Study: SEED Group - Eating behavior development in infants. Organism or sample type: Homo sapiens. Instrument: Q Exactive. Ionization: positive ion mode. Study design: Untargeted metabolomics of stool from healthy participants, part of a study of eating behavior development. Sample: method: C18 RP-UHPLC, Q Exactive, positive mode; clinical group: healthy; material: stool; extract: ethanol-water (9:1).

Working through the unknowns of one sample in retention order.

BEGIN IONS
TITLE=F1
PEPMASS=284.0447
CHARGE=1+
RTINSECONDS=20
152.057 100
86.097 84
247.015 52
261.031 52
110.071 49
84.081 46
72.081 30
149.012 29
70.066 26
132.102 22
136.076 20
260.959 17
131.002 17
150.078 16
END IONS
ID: Low-mass fragments fit 136.076 C8H10NO+, 132.102 C6H14NO2+, 86.097 C5H12N+, 84.081 C5H10N+, 72.081 C4H10N+, 70.066 C4H8N+. Often a marker: 136.076 (tyrosine immonium), 86.097 (leucine or isoleucine immonium), 84.081 (lysine or pipecolate immonium); isomers are possible.

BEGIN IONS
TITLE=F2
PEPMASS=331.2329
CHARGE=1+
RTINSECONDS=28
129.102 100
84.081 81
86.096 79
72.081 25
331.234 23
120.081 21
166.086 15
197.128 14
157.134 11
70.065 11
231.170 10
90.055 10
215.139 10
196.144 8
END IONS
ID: Tentatively Lys-Ala-Leu, CC(C)CC(NC(=O)C(C)NC(=O)C(N)CCCCN)C(=O)O or a related isomer (C15H30N4O4, [M+H]+). Class: Polypeptides. Confidence 0.52.
Structure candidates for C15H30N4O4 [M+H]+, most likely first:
Lys-Ala-Ile, CCC(C)C(NC(=O)C(C)NC(=O)C(N)CCCCN)C(=O)O, p=30%
Lys-Ala-Leu, CC(C)CC(NC(=O)C(C)NC(=O)C(N)CCCCN)C(=O)O, p=12%
Lys-Ile-Ala, CCC(C)C(NC(=O)C(N)CCCCN)C(=O)NC(C)C(=O)O, p=5%
none of these, p=53%
Assigned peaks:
70.065 C4H8N+
72.081 C4H10N+
84.081 C5H10N+
86.096 C5H12N+
90.055 C3H8NO2+
120.081 C8H10N+
129.102 C6H13N2O+
157.134 C8H17N2O+
166.086 C9H12NO2+
196.144 C10H18N3O+
197.128 C10H17N2O2+
215.139 C10H19N2O3+
231.170 C11H23N2O3+
331.234 C15H31N4O4+ (precursor)

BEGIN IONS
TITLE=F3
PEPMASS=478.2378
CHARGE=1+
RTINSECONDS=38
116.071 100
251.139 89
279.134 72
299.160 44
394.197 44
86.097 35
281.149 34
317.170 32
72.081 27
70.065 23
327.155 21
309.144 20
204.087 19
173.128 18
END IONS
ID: C20H36N3O10+; most likely C20H35N3O10 as [M+H]+. No structure assigned. Confidence 0.79.
Structure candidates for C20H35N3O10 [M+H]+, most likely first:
CC(C)CC(NC(=O)C(CO)NCC(=O)C(O)C(O)C(O)CO)C(=O)N1CCCC1C(=O)O (in silico), p=7%
CCC(C)C(NC(=O)C(CO)NCC(=O)C(O)C(O)C(O)CO)C(=O)N1CCCC1C(=O)O (in silico), p=3%
none of these, p=90%
Assigned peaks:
70.065 C4H8N+
72.081 C4H10N+
86.097 C5H12N+
116.071 C5H10NO2+
173.128 C8H17N2O2+
204.087 C8H14NO5+
251.139 C13H19N2O3+
281.149 C14H21N2O4+
299.160 C14H23N2O5+
317.170 C14H25N2O6+
327.155 C15H23N2O6+
394.197 C19H28N3O6+ loss of CH8O4

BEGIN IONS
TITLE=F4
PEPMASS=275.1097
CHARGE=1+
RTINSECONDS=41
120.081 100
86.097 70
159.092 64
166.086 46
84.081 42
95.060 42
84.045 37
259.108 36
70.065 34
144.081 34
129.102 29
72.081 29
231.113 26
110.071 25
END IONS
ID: Low-mass fragments fit 129.102 C6H13N2O+, 120.081 C8H10N+, 95.060 C5H7N2+, 86.097 C5H12N+, 84.081 C5H10N+, 84.045 C4H6NO+, 72.081 C4H10N+, 70.065 C4H8N+. Often a marker: 120.081 (phenylalanine immonium), 86.097 (leucine or isoleucine immonium), 84.081 (lysine or pipecolate immonium); isomers are possible.

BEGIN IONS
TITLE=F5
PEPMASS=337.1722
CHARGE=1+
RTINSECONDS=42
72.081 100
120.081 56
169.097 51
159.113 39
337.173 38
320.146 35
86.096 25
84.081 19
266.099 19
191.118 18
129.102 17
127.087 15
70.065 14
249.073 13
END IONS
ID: Ion formula probably C13H29N4O2S2+. Confidence 0.69.
Structure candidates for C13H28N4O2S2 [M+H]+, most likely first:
CSSCC(NC(C)=O)C(=O)NCCCNCCCCN (in silico), p=17%
none of these, p=83%
Assigned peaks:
70.065 C4H8N+
72.081 C4H10N+
84.081 C5H10N+
86.096 C5H12N+
120.081 C8H10N+
127.087 C6H11N2O+
129.102 C6H13N2O+
159.113 C7H15N2O2+
169.097 C8H13N2O2+
249.073 C9H17N2O2S2+ loss of C4H12N2
266.099 C9H20N3O2S2+ loss of C4H9N
320.146 C13H26N3O2S2+ loss of NH3
337.173 C13H29N4O2S2+ (precursor)

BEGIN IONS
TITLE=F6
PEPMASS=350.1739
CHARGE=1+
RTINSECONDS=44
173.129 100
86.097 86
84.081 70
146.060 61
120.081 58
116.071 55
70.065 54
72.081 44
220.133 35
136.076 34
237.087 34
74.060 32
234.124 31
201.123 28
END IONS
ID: Ion formula probably C14H28N3O5S+. Confidence 0.55.
Structure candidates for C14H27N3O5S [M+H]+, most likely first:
Leu-Ser-Met, CSCCC(NC(=O)C(CO)NC(=O)C(N)CC(C)C)C(=O)O, p=22%
Ser-Leu-Met, CSCCC(NC(=O)C(CC(C)C)NC(=O)C(N)CO)C(=O)O, p=8%
Ser-Ile-Met, CCC(C)C(NC(=O)C(N)CO)C(=O)NC(CCSC)C(=O)O, p=6%
Ile-Ser-Met, CCC(C)C(N)C(=O)NC(CO)C(=O)NC(CCSC)C(=O)O, p=5%
none of these, p=59%
Assigned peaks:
70.065 C4H8N+
72.081 C4H10N+
74.060 C3H8NO+
84.081 C5H10N+
86.097 C5H12N+
116.071 C5H10NO2+
120.081 C8H10N+
136.076 C8H10NO+
146.060 C9H8NO+
173.129 C8H17N2O2+
201.123 C9H17N2O3+
220.133 C13H18NO2+
234.124 C12H16N3O2+

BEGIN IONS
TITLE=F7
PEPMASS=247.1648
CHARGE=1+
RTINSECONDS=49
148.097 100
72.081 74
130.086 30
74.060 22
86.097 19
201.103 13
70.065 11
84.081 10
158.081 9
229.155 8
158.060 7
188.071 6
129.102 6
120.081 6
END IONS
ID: Tentatively CCOC(=O)C(NC(=O)C(N)C(C)C)C(C)O or a related isomer (C11H22N2O4, [M+H]+). Class: Carboxylic acids and derivatives. Confidence 0.52.
Structure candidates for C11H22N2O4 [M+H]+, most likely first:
CCOC(=O)C(NC(=O)C(N)C(C)C)C(C)O, p=52%
none of these, p=48%
Assigned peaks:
70.065 C4H8N+
72.081 C4H10N+
74.060 C3H8NO+
84.081 C5H10N+
86.097 C5H12N+
120.081 C8H10N+
129.102 C6H13N2O+
130.086 C6H12NO2+
148.097 C6H14NO3+ loss of C5H9NO
158.081 C7H12NO3+ loss of C4H11NO
229.155 C11H21N2O3+ loss of H2O

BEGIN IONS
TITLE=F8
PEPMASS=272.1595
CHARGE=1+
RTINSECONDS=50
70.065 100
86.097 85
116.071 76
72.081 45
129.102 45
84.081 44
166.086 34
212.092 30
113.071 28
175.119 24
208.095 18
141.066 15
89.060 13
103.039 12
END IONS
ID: Ion formula probably C12H22N3O4+. Class: Carboxylic acids and derivatives. Confidence 0.53.
Assigned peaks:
70.065 C4H8N+
72.081 C4H10N+
84.081 C5H10N+
86.097 C5H12N+
89.060 C4H9O2+
103.039 C4H7O3+
113.071 C5H9N2O+
116.071 C5H10NO2+
129.102 C6H13N2O+
141.066 C6H9N2O2+
166.086 C9H12NO2+
212.092 C10H14NO4+ loss of C2H8N2

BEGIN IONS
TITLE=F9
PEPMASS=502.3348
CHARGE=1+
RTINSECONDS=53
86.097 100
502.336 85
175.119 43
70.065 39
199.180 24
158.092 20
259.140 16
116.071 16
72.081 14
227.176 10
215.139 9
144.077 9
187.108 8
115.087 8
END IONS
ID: Low-mass fragments fit 144.077 C5H10N3O2+, 116.071 C5H10NO2+, 115.087 C5H11N2O+, 86.097 C5H12N+, 72.081 C4H10N+, 70.065 C4H8N+. Often a marker: 86.097 (leucine or isoleucine immonium), 70.065 (proline immonium); isomers are possible.

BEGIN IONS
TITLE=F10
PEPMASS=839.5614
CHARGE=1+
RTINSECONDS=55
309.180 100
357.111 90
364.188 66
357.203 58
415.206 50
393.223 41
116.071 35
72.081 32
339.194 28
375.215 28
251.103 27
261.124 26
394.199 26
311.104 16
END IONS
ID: Low-mass fragments fit 116.071 C5H10NO2+, 72.081 C4H10N+.

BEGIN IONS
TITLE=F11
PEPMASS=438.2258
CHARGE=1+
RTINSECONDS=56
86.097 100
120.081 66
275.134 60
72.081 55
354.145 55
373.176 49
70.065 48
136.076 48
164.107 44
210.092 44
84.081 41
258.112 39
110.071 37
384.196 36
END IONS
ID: Low-mass fragments fit 164.107 C10H14NO+, 136.076 C8H10NO+, 120.081 C8H10N+, 110.071 C5H8N3+, 86.097 C5H12N+, 84.081 C5H10N+, 72.081 C4H10N+, 70.065 C4H8N+. Often a marker: 136.076 (tyrosine immonium), 120.081 (phenylalanine immonium), 110.071 (histidine immonium); isomers are possible. Candidate ion formulas, none certain: C18H36N3O7S+ 0.42.

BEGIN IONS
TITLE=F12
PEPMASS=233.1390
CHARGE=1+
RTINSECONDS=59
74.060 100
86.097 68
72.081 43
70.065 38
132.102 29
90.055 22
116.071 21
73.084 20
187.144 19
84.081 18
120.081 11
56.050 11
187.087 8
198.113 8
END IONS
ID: Ion formula probably C12H17N4O+. Confidence 0.60.
Assigned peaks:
56.050 C3H6N+
70.065 C4H8N+
72.081 C4H10N+
74.060 C3H8NO+
84.081 C5H10N+
86.097 C5H12N+
120.081 C8H10N+
187.087 C11H11N2O+ loss of CH6N2

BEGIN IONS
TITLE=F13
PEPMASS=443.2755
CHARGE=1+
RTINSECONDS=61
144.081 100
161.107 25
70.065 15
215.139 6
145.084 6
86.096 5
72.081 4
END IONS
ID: Low-mass fragments fit 161.107 C10H13N2+, 144.081 C10H10N+, 86.096 C5H12N+, 70.065 C4H8N+.

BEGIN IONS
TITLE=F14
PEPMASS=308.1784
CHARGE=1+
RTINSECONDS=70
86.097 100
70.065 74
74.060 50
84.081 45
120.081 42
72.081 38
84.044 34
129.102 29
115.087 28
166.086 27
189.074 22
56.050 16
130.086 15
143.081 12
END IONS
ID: Low-mass fragments fit 129.102 C6H13N2O+, 120.081 C8H10N+, 115.087 C5H11N2O+, 86.097 C5H12N+, 84.081 C5H10N+, 84.044 C4H6NO+, 74.060 C3H8NO+, 72.081 C4H10N+, 70.065 C4H8N+, 56.050 C3H6N+. Often a marker: 120.081 (phenylalanine immonium), 86.097 (leucine or isoleucine immonium), 84.081 (lysine or pipecolate immonium); isomers are possible. Candidate ion formulas, none certain: C16H26N3OS+ 0.22.

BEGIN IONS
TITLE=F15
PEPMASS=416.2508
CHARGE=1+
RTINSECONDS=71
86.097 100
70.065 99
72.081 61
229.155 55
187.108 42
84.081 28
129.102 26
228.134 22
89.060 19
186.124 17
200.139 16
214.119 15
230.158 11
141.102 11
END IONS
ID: Ion formula probably C18H34N5O6+. Confidence 0.74.
Assigned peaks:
70.065 C4H8N+
72.081 C4H10N+
84.081 C5H10N+
86.097 C5H12N+
89.060 C4H9O2+
129.102 C6H13N2O+
141.102 C7H13N2O+
186.124 C8H16N3O2+
187.108 C8H15N2O3+
200.139 C9H18N3O2+
214.119 C9H16N3O3+
228.134 C10H18N3O3+
229.155 C11H21N2O3+

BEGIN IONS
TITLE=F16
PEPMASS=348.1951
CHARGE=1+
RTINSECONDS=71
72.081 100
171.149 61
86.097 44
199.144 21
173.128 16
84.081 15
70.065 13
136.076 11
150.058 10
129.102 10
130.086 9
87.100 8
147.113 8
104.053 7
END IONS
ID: Tentatively Val-Val-Met, CSCCC(NC(=O)C(NC(=O)C(N)C(C)C)C(C)C)C(=O)O or a related isomer (C15H29N3O4S, [M+H]+). Confidence 0.53.
Structure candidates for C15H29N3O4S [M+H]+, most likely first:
Val-Val-Met, CSCCC(NC(=O)C(NC(=O)C(N)C(C)C)C(C)C)C(=O)O, p=53%
none of these, p=47%
Assigned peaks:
70.065 C4H8N+
72.081 C4H10N+
84.081 C5H10N+
86.097 C5H12N+
104.053 C4H10NS+
129.102 C6H13N2O+
130.086 C6H12NO2+
136.076 C8H10NO+
147.113 C6H15N2O2+
150.058 C5H12NO2S+
171.149 C9H19N2O+
173.128 C8H17N2O2+
199.144 C10H19N2O2+

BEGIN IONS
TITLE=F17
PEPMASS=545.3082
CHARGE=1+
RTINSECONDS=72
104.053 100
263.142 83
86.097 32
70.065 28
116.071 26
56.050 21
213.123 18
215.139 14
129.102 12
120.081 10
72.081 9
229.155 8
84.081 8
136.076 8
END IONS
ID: Ion formula probably C27H41N6O6+. This ion alone may not settle the call. Confidence 0.61.
Assigned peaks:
56.050 C3H6N+
70.065 C4H8N+
72.081 C4H10N+
84.081 C5H10N+
86.097 C5H12N+
116.071 C5H10NO2+
120.081 C8H10N+
129.102 C6H13N2O+
136.076 C8H10NO+
213.123 C10H17N2O3+
215.139 C10H19N2O3+
229.155 C11H21N2O3+

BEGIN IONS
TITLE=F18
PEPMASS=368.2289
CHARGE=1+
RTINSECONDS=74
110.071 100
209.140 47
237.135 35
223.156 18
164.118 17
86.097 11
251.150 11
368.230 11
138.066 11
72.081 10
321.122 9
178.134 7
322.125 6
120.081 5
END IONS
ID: C17H30N5O4+; most likely C17H29N5O4 as [M+H]+. No structure assigned. Confidence 0.97.
Structure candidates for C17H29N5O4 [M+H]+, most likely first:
CC(C)CC(NC(=O)C(NC(=O)C(N)Cc1cnc[nH]1)C(C)C)C(=O)O, p=12%
CCC(C)C(NC(=O)C(NC(=O)C(N)Cc1cnc[nH]1)C(C)C)C(=O)O, p=9%
none of these, p=79%
Assigned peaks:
72.081 C4H10N+
86.097 C5H12N+
110.071 C5H8N3+
120.081 C8H10N+
138.066 C6H8N3O+
164.118 C9H14N3+
178.134 C10H16N3+
209.140 C10H17N4O+
223.156 C11H19N4O+
237.135 C11H17N4O2+
251.150 C12H19N4O2+
368.230 C17H30N5O4+ (precursor)

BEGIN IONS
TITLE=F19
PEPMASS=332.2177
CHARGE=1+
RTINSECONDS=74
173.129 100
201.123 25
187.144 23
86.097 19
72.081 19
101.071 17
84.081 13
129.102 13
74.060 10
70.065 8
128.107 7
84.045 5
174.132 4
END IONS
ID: C15H30N3O5+; most likely C15H29N3O5 as [M+H]+. No structure assigned. Confidence 0.97.
Structure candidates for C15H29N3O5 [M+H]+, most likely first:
Thr-Val-Leu, CC(C)CC(NC(=O)C(NC(=O)C(N)C(C)O)C(C)C)C(=O)O, p=20%
Thr-Val-Ile, CCC(C)C(NC(=O)C(NC(=O)C(N)C(C)O)C(C)C)C(=O)O, p=14%
none of these, p=66%
Assigned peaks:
70.065 C4H8N+
72.081 C4H10N+
74.060 C3H8NO+
84.045 C4H6NO+
84.081 C5H10N+
86.097 C5H12N+
101.071 C4H9N2O+
128.107 C7H14NO+
129.102 C6H13N2O+
173.129 C8H17N2O2+
187.144 C9H19N2O2+
201.123 C9H17N2O3+

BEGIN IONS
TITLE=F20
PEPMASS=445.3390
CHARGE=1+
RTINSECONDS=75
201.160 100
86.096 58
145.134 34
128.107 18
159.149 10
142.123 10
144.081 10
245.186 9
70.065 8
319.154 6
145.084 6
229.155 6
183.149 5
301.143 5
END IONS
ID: Low-mass fragments fit 159.149 C8H19N2O+, 145.134 C7H17N2O+, 144.081 C10H10N+, 142.123 C8H16NO+, 128.107 C7H14NO+, 86.096 C5H12N+, 70.065 C4H8N+. Often a marker: 86.096 (leucine or isoleucine immonium); isomers are possible. Candidate ion formulas, none certain: C22H45N4O5+ 0.09.

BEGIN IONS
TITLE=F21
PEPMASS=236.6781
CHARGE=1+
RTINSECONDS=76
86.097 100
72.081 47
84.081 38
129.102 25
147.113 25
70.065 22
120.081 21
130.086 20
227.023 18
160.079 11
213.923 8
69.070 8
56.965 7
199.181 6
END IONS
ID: Not annotated.

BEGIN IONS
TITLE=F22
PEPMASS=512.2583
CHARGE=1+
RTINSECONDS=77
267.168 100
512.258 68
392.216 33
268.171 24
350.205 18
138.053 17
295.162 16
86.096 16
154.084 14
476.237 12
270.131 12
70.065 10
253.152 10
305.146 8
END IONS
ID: C22H39N3NaO9+; most likely C22H39N3O9 as [M+Na]+. No structure assigned. Class: Carboxylic acids and derivatives. A better scan would help confirm this. Confidence 0.83.
Assigned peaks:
70.065 C4H8N+
86.096 C5H12N+
138.053 C5H9NNaO2+
154.084 C6H13NNaO2+
253.152 C11H22N2NaO3+
267.168 C12H24N2NaO3+
295.162 C13H24N2NaO4+
305.146 C14H22N2NaO4+
350.205 C16H29N3NaO4+
392.216 C18H31N3NaO5+
512.258 C22H39N3NaO9+ (precursor)

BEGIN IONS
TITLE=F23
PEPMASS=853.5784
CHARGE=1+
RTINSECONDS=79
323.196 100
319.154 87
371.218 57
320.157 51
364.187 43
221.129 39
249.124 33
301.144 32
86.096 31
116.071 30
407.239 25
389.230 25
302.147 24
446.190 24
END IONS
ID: Low-mass fragments fit 116.071 C5H10NO2+, 86.096 C5H12N+. Often a marker: 86.096 (leucine or isoleucine immonium); isomers are possible.

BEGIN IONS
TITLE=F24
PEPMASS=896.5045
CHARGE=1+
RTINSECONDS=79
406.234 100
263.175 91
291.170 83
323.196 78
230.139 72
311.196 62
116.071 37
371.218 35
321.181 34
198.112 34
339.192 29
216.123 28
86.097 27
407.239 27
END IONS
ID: Low-mass fragments fit 116.071 C5H10NO2+, 86.097 C5H12N+. Often a marker: 86.097 (leucine or isoleucine immonium); isomers are possible.

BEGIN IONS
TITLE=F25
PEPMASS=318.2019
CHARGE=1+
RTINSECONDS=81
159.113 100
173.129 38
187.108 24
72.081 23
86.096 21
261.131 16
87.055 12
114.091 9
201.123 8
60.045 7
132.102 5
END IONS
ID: Tentatively Ser-Val-Leu, CC(C)CC(NC(=O)C(NC(=O)C(N)CO)C(C)C)C(=O)O or a related isomer (C14H27N3O5, [M+H]+). Class: Carboxylic acids and derivatives. Confidence 0.52.
Structure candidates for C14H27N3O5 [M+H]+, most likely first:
Ser-Val-Ile, CCC(C)C(NC(=O)C(NC(=O)C(N)CO)C(C)C)C(=O)O, p=20%
Ser-Val-Leu, CC(C)CC(NC(=O)C(NC(=O)C(N)CO)C(C)C)C(=O)O, p=15%
Ser-Leu-Val, CC(C)CC(NC(=O)C(N)CO)C(=O)NC(C(=O)O)C(C)C, p=7%
none of these, p=58%
Assigned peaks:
60.045 C2H6NO+
72.081 C4H10N+
86.096 C5H12N+
87.055 C3H7N2O+
114.091 C6H12NO+
132.102 C6H14NO2+
159.113 C7H15N2O2+
173.129 C8H17N2O2+
187.108 C8H15N2O3+
201.123 C9H17N2O3+

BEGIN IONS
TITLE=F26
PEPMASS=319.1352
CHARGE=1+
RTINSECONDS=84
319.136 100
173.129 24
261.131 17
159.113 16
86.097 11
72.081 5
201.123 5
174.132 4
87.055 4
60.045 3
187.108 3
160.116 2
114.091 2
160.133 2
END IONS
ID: Low-mass fragments fit 114.091 C6H12NO+, 87.055 C3H7N2O+, 86.097 C5H12N+, 72.081 C4H10N+, 60.045 C2H6NO+. Often a marker: 86.097 (leucine or isoleucine immonium); isomers are possible.

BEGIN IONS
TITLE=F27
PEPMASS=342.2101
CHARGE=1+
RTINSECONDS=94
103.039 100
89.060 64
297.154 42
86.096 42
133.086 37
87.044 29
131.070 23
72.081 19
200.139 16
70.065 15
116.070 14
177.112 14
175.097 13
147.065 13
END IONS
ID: Ion formula probably C14H32NO8+. Confidence 0.81.
Assigned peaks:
87.044 C4H7O2+
89.060 C4H9O2+
103.039 C4H7O3+
131.070 C6H11O3+
133.086 C6H13O3+
147.065 C6H11O4+
175.097 C8H15O4+
177.112 C8H17O4+
297.154 C12H25O8+ loss of C2H7N

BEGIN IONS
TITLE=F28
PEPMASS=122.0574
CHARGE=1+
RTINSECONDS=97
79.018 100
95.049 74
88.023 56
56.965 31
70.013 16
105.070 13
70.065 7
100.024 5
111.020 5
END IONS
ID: Low-mass fragments fit 70.065 C4H8N+.

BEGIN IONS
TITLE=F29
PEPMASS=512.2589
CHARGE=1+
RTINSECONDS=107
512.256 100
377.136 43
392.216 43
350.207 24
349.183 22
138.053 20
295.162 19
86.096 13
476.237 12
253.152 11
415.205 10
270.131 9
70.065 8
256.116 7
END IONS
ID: C22H39N3NaO9+; most likely C22H39N3O9 as [M+Na]+. No structure assigned. Class: Carboxylic acids and derivatives. Confidence 0.95.
Assigned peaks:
70.065 C4H8N+
86.096 C5H12N+
138.053 C5H9NNaO2+
253.152 C11H22N2NaO3+
256.116 C10H19NNaO5+
295.162 C13H24N2NaO4+
349.183 C14H30NaO8+
415.205 C17H32N2NaO8+ loss of C5H7NO
512.256 C22H39N3NaO9+ (precursor)
